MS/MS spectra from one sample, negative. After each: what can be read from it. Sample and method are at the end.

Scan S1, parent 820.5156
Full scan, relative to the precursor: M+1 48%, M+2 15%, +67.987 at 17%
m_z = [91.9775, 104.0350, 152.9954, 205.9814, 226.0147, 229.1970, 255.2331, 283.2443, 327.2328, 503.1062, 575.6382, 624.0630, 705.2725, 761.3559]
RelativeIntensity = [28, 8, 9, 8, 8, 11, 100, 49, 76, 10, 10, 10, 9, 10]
Ion C45H75NO10P-, likely [M-H]- of C45H76NO10P; structure open. Likely class: Glycerophospholipids. Estimated probability 0.74. Observed at 489 s. Energy setting: 27.5.
Peak formulas, by exact mass: m/z 283.2443 C21H31-; m/z 255.2331 C16H31O2-; m/z 229.1970 C17H25-; m/z 152.9954 C3H6O5P-; m/z 104.0350 C3H6NO3-

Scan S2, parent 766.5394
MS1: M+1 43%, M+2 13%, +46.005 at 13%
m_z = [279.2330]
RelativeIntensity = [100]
Ion C43H77NO8P-, likely [M-H]- of C43H78NO8P; structure open. Likely class: Glycerophospholipids. Estimated probability 0.99. Observed at 479 s. Energy setting: 27.5.
Ranked candidates: CCCCCC=CCC=CCCCCCCCC(=O)OCC(COP(=O)(O)OCCN(C)C)OC(=O)CCCCCCCC=CCC=CCCCCC as [M-H]-: 20%; CCCCCC=CCC=CCCCCCCCC(=O)OCC(OC(=O)CCCCCCCC=CCC=CCCCCC)OP(=O)(O)OCC[N+](C)(C)C as [M-H]-: 4%; none of these: 76%
Peak formulas, by exact mass: m/z 279.2330 C18H31O2-

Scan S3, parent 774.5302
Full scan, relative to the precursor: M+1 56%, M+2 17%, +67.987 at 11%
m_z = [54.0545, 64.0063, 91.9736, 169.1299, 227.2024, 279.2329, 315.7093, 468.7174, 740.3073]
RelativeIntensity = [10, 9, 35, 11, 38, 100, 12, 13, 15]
Likely the lipid PC 32:2 (C40H76NO8P, [M+HCOO]-). Estimated probability 0.81. Observed at 470 s. Energy setting: 27.5.
Peak formulas, by exact mass: m/z 279.2329 C18H31O2-; m/z 227.2024 C14H27O2-

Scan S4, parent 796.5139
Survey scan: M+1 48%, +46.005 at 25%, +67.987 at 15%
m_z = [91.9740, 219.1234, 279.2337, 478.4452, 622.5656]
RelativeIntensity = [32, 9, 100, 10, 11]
Tentatively the lipid PE 38:5;O2 (C43H76NO10P, [M-H]-). Estimated probability 0.53. Observed at 468 s. Energy setting: 27.5.
Peak formulas, by exact mass: m/z 478.4452 C34H56N-; m/z 279.2337 C18H31O2-; m/z 219.1234 C10H19O5-

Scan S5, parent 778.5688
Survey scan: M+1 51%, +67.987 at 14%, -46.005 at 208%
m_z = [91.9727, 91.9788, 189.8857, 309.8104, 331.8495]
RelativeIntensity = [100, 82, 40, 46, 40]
Tentative composition C41H80NO12-. A better scan would help confirm this. Much of the strong signal is not assigned to this ion. Observed at 472 s. Energy setting: 27.5.

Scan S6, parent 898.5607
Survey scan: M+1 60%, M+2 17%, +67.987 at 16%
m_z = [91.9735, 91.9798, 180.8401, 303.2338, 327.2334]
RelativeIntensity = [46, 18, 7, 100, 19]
Likely the lipid PC 42:10 (C50H80NO8P, [M+HCOO]-). Estimated probability 0.88. Observed at 429 s. Energy setting: 27.5.
Peak formulas, by exact mass: m/z 303.2338 C20H31O2-

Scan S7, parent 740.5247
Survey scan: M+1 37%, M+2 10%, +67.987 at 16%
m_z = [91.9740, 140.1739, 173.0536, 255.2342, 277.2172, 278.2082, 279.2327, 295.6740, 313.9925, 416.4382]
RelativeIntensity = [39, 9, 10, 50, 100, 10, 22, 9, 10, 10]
Ion C41H75NO8P-, likely [M-H]- of C41H76NO8P; structure open. Likely class: Glycerophospholipids. Estimated probability 0.97. Observed at 494 s. Energy setting: 27.5.
Ranked candidates for C41H76NO8P [M-H]-: CCC=CCC=CCC=CCCCCCCCC(=O)OCC(COP(=O)(O)OCCN(C)C)OC(=O)CCCCCCCCCCCCCCC: 18%; CCC=CCC=CCC=CCCCCCCCC(=O)OC(COC(=O)CCCCCCCCCCCCCCC)COP(=O)(O)OCCN(C)C: 8%; none of these: 74%
Peak formulas, by exact mass: m/z 279.2327 C18H31O2-; m/z 277.2172 C18H29O2-; m/z 255.2342 C16H31O2-

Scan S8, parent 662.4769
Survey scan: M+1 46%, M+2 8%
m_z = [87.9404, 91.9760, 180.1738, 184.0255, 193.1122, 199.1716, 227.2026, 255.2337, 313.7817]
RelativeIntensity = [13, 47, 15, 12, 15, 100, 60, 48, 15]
Tentatively CCCCCCCCCCCCCCC(=O)OCC(COP(=O)(O)OCCCN)OC(=O)CCCCCCCCCCCCC or a related isomer (C35H70NO8P, [M-H]-). Likely class: Glycerophospholipids. Estimated probability 0.51. Observed at 425 s. Energy setting: 27.5.
Peak formulas, by exact mass: m/z 255.2337 C16H31O2-; m/z 227.2026 C14H27O2-; m/z 199.1716 C12H23O2-; m/z 193.1122 C11H15NO2-•; m/z 184.0255 C7H6NO5-

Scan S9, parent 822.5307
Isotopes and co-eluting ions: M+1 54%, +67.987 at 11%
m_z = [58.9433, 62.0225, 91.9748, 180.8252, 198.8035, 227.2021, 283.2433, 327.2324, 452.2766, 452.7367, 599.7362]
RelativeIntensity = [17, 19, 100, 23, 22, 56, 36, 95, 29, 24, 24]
Ion C45H77NO10P-, likely [M+HCOO]- of C44H76NO8P; structure open. Likely class: Glycerophospholipids. Estimated probability 0.89. Observed at 419 s. Energy setting: 27.5.
Peak formulas, by exact mass: m/z 283.2433 C21H31-; m/z 227.2021 C14H27O2-

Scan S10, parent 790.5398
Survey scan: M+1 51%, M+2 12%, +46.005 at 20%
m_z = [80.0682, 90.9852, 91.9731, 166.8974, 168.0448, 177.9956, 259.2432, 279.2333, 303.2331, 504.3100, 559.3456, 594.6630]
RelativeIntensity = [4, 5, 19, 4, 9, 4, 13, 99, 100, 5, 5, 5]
Ion C45H77NO8P-, likely [M-H]- of C45H78NO8P; structure open. Likely class: Glycerophospholipids. Estimated probability 0.96. Observed at 464 s. Energy setting: 27.5.
Ranked candidates for C45H78NO8P [M-H]-: PE-NMe2(20:4(5Z,8Z,11Z,14Z)/18:2(9Z,12Z)), CCCCCC=CCC=CCC=CCC=CCCCC(=O)OCC(COP(=O)(O)OCCN(C)C)OC(=O)CCCCCCCC=CCC=CCCCCC: 30%; PE-NMe2(18:2(9Z,12Z)/20:4(5Z,8Z,11Z,14Z)), CCCCCC=CCC=CCC=CCC=CCCCC(=O)OC(COC(=O)CCCCCCCC=CCC=CCCCCC)COP(=O)(O)OCCN(C)C: 29%; none of these: 41%
Peak formulas, by exact mass: m/z 504.3100 C25H47NO7P-; m/z 303.2331 C20H31O2-; m/z 279.2333 C18H31O2-; m/z 259.2432 C19H31-

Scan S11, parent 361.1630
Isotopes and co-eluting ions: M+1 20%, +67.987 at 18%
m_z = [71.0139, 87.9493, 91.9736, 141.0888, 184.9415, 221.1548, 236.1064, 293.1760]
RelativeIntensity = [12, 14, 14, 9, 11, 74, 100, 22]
Ion C18H26NaO6-, likely [M-H+HCOONa]- of C17H26O4; structure open. This ion alone may not settle the call. Estimated probability 0.83. Observed at 479 s. Energy setting: 27.5.
Peak formulas, by exact mass: m/z 236.1064 C13H16O4-•; m/z 221.1548 C14H21O2-; m/z 71.0139 C3H3O2-

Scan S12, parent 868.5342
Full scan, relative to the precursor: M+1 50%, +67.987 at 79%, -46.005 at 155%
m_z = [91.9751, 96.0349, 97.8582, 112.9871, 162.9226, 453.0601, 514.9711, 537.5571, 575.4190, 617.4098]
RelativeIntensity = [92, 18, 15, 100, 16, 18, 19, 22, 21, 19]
Tentative composition C46H79NO12P-. Estimated probability 0.66. Observed at 494 s. Energy setting: 27.5.
Peak formulas, by exact mass: m/z 575.4190 C31H59O9-

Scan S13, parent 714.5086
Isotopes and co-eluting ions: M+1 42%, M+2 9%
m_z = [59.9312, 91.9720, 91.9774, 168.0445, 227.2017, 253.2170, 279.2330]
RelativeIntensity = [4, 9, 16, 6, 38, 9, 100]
Ion C39H73NO8P-, likely [M-H]- of C39H74NO8P; structure open. Likely class: Glycerophospholipids. Estimated probability 0.97. Observed at 449 s. Energy setting: 27.5.
Ranked candidates for C39H74NO8P [M-H]-: CCCCCC=CCC=CCCCCCCCC(=O)OC(COC(=O)CCCCCCCCCCCCC)COP(=O)(O)OCCN(C)C: 26%; CCCCCC=CCC=CCCCCCCCC(=O)OCC(COP(=O)(O)OCCN(C)C)OC(=O)CCCCCCCCCCCCC: 22%; none of these: 52%
Peak formulas, by exact mass: m/z 279.2330 C18H31O2-; m/z 253.2170 C16H29O2-; m/z 227.2017 C14H27O2-; m/z 168.0445 C4H11NO4P-

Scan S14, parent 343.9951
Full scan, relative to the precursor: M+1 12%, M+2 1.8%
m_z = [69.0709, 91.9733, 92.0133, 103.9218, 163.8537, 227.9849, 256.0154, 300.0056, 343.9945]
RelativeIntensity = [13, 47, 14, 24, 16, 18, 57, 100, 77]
Mass differences fit CO2 to 300.0056. Tentative formulas, best first: C7H11N3O9PS-, score 0.12. Observed at 494 s. Energy setting: 27.5.

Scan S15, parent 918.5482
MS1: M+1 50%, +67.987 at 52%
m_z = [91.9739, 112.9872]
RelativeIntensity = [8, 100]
Composition C48H82NNaO12P-; not identified further. This ion alone may not settle the call. Observed at 503 s. Energy setting: 27.5.

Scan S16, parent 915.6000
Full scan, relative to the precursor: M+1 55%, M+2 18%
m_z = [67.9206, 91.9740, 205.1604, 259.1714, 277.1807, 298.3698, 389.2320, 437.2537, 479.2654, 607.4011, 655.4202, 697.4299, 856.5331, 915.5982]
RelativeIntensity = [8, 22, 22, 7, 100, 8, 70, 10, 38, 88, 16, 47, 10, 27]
Tentatively CC(C)(C)c1cc(CCC(=O)OCC(CO)(COC(=O)CCc2cc(C(C)(C)C)c(O)c(C(C)(C)C)c2)COC(=O)CCc2cc(C(C)(C)C)c(O)c(C(C)(C)C)c2)cc(C(C)(C)C)c1O or a related isomer (C56H84O10, [M-H]-). Likely class: Benzene and substituted derivatives. Estimated probability 0.53. Observed at 423 s. Energy setting: 27.5.
Ranked candidates for C56H84O10 [M-H]-: CC(C)(C)c1cc(CCC(=O)OCC(CO)(COC(=O)CCc2cc(C(C)(C)C)c(O)c(C(C)(C)C)c2)COC(=O)CCc2cc(C(C)(C)C)c(O)c(C(C)(C)C)c2)cc(C(C)(C)C)c1O: 37%; none of these: 63%
Peak formulas, by exact mass: m/z 915.5982 C56H83O10- (precursor); m/z 697.4299 C41H61O9-; m/z 655.4202 C39H59O8-; m/z 607.4011 C38H55O6-; m/z 479.2654 C26H39O8-; m/z 437.2537 C24H37O7-; m/z 389.2320 C23H33O5-; m/z 277.1807 C17H25O3-; m/z 259.1714 C17H23O2-; m/z 205.1604 C14H21O-

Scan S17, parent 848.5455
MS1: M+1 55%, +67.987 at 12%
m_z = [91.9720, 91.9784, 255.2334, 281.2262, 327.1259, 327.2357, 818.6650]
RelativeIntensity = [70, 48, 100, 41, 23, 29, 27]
Tentative composition C47H79NO10P-. Estimated probability 0.61. Observed at 456 s. Energy setting: 27.5.
Peak formulas, by exact mass: m/z 327.2357 C22H31O2-; m/z 327.1259 C19H19O5-; m/z 281.2262 C14H34O3P-; m/z 255.2334 C16H31O2-

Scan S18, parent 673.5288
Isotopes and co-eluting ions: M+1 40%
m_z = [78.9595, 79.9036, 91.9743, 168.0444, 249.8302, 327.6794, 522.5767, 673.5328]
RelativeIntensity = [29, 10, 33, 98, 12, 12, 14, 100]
Ion C37H74N2O6P-, likely [M-H]- of C37H75N2O6P; structure open. Estimated probability 0.81. Observed at 462 s. Energy setting: 27.5.
Peak formulas, by exact mass: m/z 673.5328 C37H74N2O6P- (precursor); m/z 168.0444 C4H11NO4P-; m/z 78.9595 O3P-

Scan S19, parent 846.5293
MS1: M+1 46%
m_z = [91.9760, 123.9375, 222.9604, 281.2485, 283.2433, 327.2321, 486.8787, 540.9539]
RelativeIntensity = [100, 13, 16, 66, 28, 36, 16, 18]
Likely the lipid PC 38:8 (C46H76NO8P, [M+HCOO]-). Estimated probability 0.77. Observed at 505 s. Energy setting: 27.5.
Peak formulas, by exact mass: m/z 283.2433 C21H31-; m/z 281.2485 C18H33O2-

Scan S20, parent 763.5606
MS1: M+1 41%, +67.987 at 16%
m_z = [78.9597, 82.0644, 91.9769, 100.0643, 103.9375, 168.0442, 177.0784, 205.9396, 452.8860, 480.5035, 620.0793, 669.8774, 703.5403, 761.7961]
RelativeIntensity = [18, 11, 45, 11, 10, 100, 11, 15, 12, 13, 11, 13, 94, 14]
Tentatively the lipid PE-Cer 36:1;O3 (C38H77N2O7P, [M+CH3COO]-). Estimated probability 0.55. Observed at 470 s. Energy setting: 27.5.
Peak formulas, by exact mass: m/z 703.5403 C38H76N2O7P-; m/z 177.0784 C7H13O5-; m/z 168.0442 C4H11NO4P-; m/z 78.9597 O3P-

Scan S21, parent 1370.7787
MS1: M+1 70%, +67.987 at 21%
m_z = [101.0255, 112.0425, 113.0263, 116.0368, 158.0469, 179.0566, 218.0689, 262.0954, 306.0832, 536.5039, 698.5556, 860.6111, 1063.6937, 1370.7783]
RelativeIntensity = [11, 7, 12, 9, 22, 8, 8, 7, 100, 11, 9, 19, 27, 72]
Tentatively CCCCCCCCCCCCCC=CC(O)C(COC1OC(CO)C(OC2OC(CO)C(OC3OC(CO)C(O)C(O)C3NC(C)=O)C(OC3(C(=O)O)CC(O)C(NC(=O)CO)C(C(O)C(O)CO)O3)C2O)C(O)C1O)NC(=O)CCCCCCCCCCCCCCC or a related isomer (C65H117N3O27, [M-H]-). Estimated probability 0.52. Observed at 423 s. Energy setting: 27.5.
Ranked candidates for C65H117N3O27 [M-H]-: CCCCCCCCCCCCCC=CC(O)C(COC1OC(CO)C(OC2OC(CO)C(OC3OC(CO)C(O)C(O)C3NC(C)=O)C(OC3(C(=O)O)CC(O)C(NC(=O)CO)C(C(O)C(O)CO)O3)C2O)C(O)C1O)NC(=O)CCCCCCCCCCCCCCC: 41%; GM2 t18:0/16:1, CCCCCCC=CCCCCCCCC(=O)NC(COC1OC(CO)C(OC2OC(CO)C(OC3OC(CO)C(O)C(O)C3NC(C)=O)C(OC3(C(=O)O)CC(O)C(NC(C)=O)C(C(O)C(O)CO)O3)C2O)C(O)C1O)C(O)C(O)CCCCCCCCCCCCCC: 8%; none of these: 51%
Peak formulas, by exact mass: m/z 1370.7783 C65H116N3O27- (precursor); m/z 306.0832 C11H16NO9-; m/z 262.0954 C10H16NO7-; m/z 218.0689 C8H12NO6-; m/z 179.0566 C6H11O6-; m/z 158.0469 C6H8NO4-; m/z 116.0368 C4H6NO3-; m/z 101.0255 C4H5O3-

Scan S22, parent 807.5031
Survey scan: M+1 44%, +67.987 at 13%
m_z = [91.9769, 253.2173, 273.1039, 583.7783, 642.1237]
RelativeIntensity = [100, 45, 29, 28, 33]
Tentative composition C41H76O13P-. Much of the strong signal is not assigned to this ion. Observed at 469 s. Energy setting: 27.5.

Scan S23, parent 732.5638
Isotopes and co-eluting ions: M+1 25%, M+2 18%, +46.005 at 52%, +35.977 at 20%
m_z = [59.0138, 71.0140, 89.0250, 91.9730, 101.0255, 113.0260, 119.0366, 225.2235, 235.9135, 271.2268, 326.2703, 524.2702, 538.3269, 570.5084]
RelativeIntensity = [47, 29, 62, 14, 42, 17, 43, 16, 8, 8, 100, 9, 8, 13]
Likely the lipid HexCer 34:0;O4 (C40H79NO10, [M-H]-). Estimated probability 0.90. Observed at 470 s. Energy setting: 27.5.
Peak formulas, by exact mass: m/z 570.5084 C34H68NO5-; m/z 326.2703 C19H36NO3-; m/z 271.2268 C16H31O3-; m/z 225.2235 C15H29O-; m/z 101.0255 C4H5O3-; m/z 89.0250 C3H5O3-; m/z 71.0140 C3H3O2-; m/z 59.0138 C2H3O2-

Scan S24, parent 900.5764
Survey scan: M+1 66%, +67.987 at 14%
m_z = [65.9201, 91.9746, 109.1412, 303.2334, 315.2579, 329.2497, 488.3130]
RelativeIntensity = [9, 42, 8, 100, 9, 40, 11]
Ion C51H83NO10P-, likely [M+HCOO]- of C50H82NO8P; structure open. Likely class: Glycerophospholipids. Estimated probability 0.81. Observed at 481 s. Energy setting: 27.5.
Peak formulas, by exact mass: m/z 329.2497 C22H33O2-; m/z 303.2334 C20H31O2-

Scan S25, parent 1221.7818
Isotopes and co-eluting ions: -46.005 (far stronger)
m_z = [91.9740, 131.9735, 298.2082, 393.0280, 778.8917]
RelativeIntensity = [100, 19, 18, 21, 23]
Composition C74H109O14-; not identified further. This ion alone may not settle the call. Observed at 505 s. Energy setting: 27.5.

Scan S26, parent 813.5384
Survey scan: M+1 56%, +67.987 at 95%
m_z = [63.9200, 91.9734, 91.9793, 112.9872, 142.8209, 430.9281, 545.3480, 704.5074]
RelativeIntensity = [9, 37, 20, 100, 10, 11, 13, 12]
Composition C41H79N2NaO10P-; not identified further. This ion alone may not settle the call. Observed at 434 s. Energy setting: 27.5.

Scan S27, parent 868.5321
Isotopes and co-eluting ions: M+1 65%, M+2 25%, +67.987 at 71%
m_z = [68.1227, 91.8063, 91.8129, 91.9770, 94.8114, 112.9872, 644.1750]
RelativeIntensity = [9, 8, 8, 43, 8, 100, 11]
Composition C44H80NNaO12P-; not identified further. This ion alone may not settle the call. Estimated probability 0.97. Observed at 462 s. Energy setting: 27.5.
Peak formulas, by exact mass: m/z 112.9872 C2H2NaO4-

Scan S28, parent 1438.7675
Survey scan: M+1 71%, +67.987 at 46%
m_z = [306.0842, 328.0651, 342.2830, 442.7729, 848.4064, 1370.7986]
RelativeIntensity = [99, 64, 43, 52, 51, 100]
Composition C66H117N3NaO29-; not identified further. This ion alone may not settle the call. Estimated probability 0.92. Observed at 429 s. Energy setting: 27.5.
Peak formulas, by exact mass: m/z 342.2830 C23H36NO-; m/z 306.0842 C11H16NO9-

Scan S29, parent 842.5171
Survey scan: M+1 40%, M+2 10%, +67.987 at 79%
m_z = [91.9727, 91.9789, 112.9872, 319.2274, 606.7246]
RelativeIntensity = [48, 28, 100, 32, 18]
Composition C42H78NNaO12P-; not identified further. This ion alone may not settle the call. Observed at 449 s. Energy setting: 27.5.

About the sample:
Mass spectrometer: Thermo Q Exactive Orbitrap
Run type: pooled QC
This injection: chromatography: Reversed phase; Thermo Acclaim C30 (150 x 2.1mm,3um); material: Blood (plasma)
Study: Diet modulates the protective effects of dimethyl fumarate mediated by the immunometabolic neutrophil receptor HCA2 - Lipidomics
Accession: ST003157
